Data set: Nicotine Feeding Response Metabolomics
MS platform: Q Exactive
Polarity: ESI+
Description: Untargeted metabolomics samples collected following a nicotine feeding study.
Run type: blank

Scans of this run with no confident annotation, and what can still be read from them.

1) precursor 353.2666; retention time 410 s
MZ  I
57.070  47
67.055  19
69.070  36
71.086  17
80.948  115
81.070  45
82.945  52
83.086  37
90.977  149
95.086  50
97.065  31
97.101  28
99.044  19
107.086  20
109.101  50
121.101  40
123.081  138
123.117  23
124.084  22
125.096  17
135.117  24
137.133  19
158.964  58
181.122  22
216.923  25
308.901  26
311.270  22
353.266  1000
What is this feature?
By mass alone: 137.133 C10H17+, 135.117 C10H15+, 125.096 C8H13O+, 123.117 C9H15+, 121.101 C9H13+, 109.101 C8H13+, 107.086 C8H11+, 99.044 C5H7O2+, 97.101 C7H13+, 97.065 C6H9O+, 95.086 C7H11+, 83.086 C6H11+, 81.070 C6H9+, 71.086 C5H11+, 69.070 C5H9+, 67.055 C5H7+, 57.070 C4H9+.

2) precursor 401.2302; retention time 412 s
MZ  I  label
54.896  59
71.985  65
80.948  179
95.086  69  C7H11+
109.101  151  C8H13+
111.081  119  C7H11O+
121.101  124  C9H13+
123.081  137
123.117  114  C9H15+
125.096  457  C8H13O+
128.954  128
149.023  84  C8H5O3+
184.889  142
198.112  85
228.173  84
259.047  87
283.263  82
287.125  117  C15H20NaO4+
343.131  115
345.238  126
401.229  1000  precursor
Annotation?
Ion formula probably C22H34NaO5+. (p = 0.70)

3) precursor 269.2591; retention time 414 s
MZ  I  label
55.055  160  C4H7+
57.070  211  C4H9+
61.040  198
69.070  473  C5H9+
71.086  202  C5H11+
73.040  663  C2H5N2O+
80.948  136
81.070  161  C6H9+
83.086  367  C6H11+
85.101  130  C6H13+
91.891  101
95.086  281  C7H11+
97.101  369  C7H13+
107.086  110  C8H11+
109.101  491  C8H13+
111.117  212  C8H15+
121.102  203  C9H13+
123.081  87
123.117  273  C9H15+
127.112  114  C8H15O+
135.003  186
135.117  99  C10H15+
137.133  158  C10H17+
149.133  103
184.100  175
226.253  169  C15H32N+
228.233  195  C14H30NO+
269.258  1000  precursor
What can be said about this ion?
Ion formula probably C16H33N2O+. (p = 0.80)

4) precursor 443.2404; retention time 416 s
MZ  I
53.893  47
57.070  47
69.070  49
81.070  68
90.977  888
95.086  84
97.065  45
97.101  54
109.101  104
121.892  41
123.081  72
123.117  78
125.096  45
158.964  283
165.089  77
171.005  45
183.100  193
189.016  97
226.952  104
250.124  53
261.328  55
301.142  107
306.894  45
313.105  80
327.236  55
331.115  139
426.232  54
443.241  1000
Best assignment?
Likely formula C24H36O6 ([M+Na]+, ion C24H36NaO6+).

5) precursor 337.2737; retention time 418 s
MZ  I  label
55.055  94  C4H7+
57.070  197  C4H9+
69.070  311  C5H9+
71.086  138  C5H11+
80.948  182
81.070  161  C6H9+
82.945  82
83.086  146  C6H11+
85.065  82  C5H9O+
85.101  86  C6H13+
89.060  625
90.977  104
93.070  102  C7H9+
95.086  287  C7H11+
97.101  129  C7H13+
107.086  108  C8H11+
109.065  136  C7H9O+
109.101  404  C8H13+
111.117  133  C8H15+
121.101  163  C9H13+
123.117  302  C9H15+
135.117  130  C10H15+
137.133  134  C10H17+
149.133  86  C11H17+
151.097  770
151.148  108  C11H19+
184.889  77
337.274  1000  precursor
Annotation?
The ion is C21H37O3+. (p = 0.99)

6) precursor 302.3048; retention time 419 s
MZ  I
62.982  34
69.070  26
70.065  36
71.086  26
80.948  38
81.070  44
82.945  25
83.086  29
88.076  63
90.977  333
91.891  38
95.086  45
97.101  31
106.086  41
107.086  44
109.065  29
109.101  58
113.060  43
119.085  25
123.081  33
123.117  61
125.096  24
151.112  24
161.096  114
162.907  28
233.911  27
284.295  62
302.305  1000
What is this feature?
Ion formula probably C18H40NO2+. This scan alone may not settle the call.

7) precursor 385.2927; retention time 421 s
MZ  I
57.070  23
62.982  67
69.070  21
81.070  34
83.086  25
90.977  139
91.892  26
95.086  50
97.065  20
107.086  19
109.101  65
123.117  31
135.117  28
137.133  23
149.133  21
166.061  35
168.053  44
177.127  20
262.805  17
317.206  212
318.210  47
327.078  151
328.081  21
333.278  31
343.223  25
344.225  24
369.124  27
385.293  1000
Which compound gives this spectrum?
The ion is C20H42NaO5+. This ion alone may not settle the call.

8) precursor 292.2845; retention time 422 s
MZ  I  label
57.070  47  C4H9+
69.070  14
71.086  30
80.948  17
85.065  29
85.101  19
89.060  659
90.063  21
90.977  17
91.891  22
95.086  31
107.070  1000  C4H11O3+
108.074  60
109.101  23
121.101  27
123.080  13
130.087  12
133.102  14
135.117  15
149.024  168
149.132  10
155.118  14
157.050  28
184.889  97
201.164  15
257.227  27
275.237  16
What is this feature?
[M+NH4]+ of C16H34O3; a weak lead is 2-(2-dodecoxyethoxy)ethanol, CCCCCCCCCCCCOCCOCCO or something close to it. (p = 0.59).
Chance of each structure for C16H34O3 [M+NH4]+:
- 2-(2-dodecoxyethoxy)ethanol, CCCCCCCCCCCCOCCOCCO: 59%
- other: 41%

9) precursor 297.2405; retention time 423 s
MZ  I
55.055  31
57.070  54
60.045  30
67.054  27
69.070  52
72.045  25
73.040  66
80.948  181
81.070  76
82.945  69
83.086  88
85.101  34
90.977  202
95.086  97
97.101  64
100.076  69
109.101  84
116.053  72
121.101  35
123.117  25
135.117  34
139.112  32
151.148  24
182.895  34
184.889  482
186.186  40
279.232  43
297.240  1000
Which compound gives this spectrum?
Ion formula probably C16H34NaO3+. This ion alone may not settle the call.

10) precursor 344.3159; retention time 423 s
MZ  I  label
57.070  15
70.065  66  C4H8N+
88.076  482  C4H10NO+
89.079  18
90.977  33
95.086  14
106.086  1000  C4H12NO2+
107.090  45
283.263  127  C18H35O2+
284.267  33
303.241  36
326.306  25
344.316  118  precursor
Which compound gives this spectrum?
Likely N,N-bis(2-hydroxyethyl)hexadecanamide, CCCCCCCCCCCCCCCC(=O)N(CCO)CCO or a close isomer (C20H41NO3, [M+H]+). Likely class: Fatty Acyls. (p = 0.78).
Chance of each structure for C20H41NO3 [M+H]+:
- N,N-bis(2-hydroxyethyl)hexadecanamide, CCCCCCCCCCCCCCCC(=O)N(CCO)CCO: 78%
- other: 22%

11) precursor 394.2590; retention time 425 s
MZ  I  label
55.055  20
57.070  284  C4H9+
69.070  37
71.086  219  C5H11+
81.070  25
83.086  40  C6H11+
85.065  166  C5H9O+
85.101  117  C6H13+
87.044  99  C4H7O2+
89.060  345
90.977  31
95.086  48  C7H11+
97.102  30
99.081  38
107.071  21
109.102  33
111.081  22
113.096  1000  C7H13O+
114.100  89
123.081  46
123.117  52  C9H15+
133.086  139
149.024  247  C8H5O3+
150.027  32
177.113  30
195.123  219  C8H19O5+
377.326  81
378.331  26
Best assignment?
Likely formula C22H32O5 ([M+NH4]+, ion C22H36NO5+). (p = 0.82)

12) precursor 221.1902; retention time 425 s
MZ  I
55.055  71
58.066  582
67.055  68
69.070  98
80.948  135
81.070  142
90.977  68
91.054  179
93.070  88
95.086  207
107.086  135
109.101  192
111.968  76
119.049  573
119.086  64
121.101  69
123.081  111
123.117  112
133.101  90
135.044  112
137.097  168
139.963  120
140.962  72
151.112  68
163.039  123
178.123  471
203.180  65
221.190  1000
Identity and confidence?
Likely formula C15H24O ([M+H]+, ion C15H25O+).

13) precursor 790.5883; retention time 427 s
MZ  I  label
76.931  21
87.044  143  C4H7O2+
89.060  1000  C4H9O2+
90.063  23
91.890  69
103.953  26
107.941  27
117.091  50  C6H13O2+
130.087  31
131.070  61  C6H11O3+
133.086  571  C6H13O3+
134.089  47
140.153  26
177.113  100  C8H17O4+
191.123  34
272.838  25
276.117  29
292.255  26
375.051  30
529.461  31
545.428  29
597.357  33
708.113  35
Best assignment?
Ion formula probably C39H84NO14+. (p = 0.58).
Chance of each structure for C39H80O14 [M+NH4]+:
- CCCCCCCCCCCCCOCCOCCOCCOCCOCCOCCOCCOCCOCCOCCOCCOCCOCCO: 47%
- other: 53%

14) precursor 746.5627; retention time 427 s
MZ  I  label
87.044  116  C4H7O2+
89.060  1000  C4H9O2+
90.063  33
91.891  18
117.091  15
130.087  15
131.070  26
133.086  510  C6H13O3+
134.089  32
175.096  23
177.112  97  C8H17O4+
178.115  11
221.137  11
335.167  10
428.675  11
549.225  13
637.396  10
679.309  12
Best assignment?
Likely formula C37H76O13 ([M+NH4]+, ion C37H80NO13+). Likely class: Organooxygen compounds. (p = 0.89).
Chance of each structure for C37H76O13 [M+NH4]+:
- CCCCCCCCCCCCCOCCOCCOCCOCCOCCOCCOCCOCCOCCOCCOCCOCCO: 46%
- CC(C)CCCCCCCCCCOCCOCCOCCOCCOCCOCCOCCOCCOCCOCCOCCOCCO: 4%
- other: 50%

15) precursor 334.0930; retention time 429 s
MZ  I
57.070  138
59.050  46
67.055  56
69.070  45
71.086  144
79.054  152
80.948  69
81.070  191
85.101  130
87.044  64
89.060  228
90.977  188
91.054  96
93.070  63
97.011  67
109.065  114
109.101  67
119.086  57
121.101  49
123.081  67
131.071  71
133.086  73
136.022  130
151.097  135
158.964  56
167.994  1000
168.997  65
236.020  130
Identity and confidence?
Ranked ion formulas (unconfirmed): C17H20NO2S2+ 0.20. By mass alone: 151.097 C6H15O4+, 133.086 C6H13O3+, 131.071 C6H11O3+, 119.086 C9H11+, 109.101 C8H13+, 109.065 C7H9O+, 93.070 C7H9+, 91.054 C7H7+, 89.060 C4H9O2+, 87.044 C4H7O2+, 85.101 C6H13+, 81.070 C6H9+, 79.054 C6H7+, 71.086 C5H11+, 67.055 C5H7+, 57.070 C4H9+.
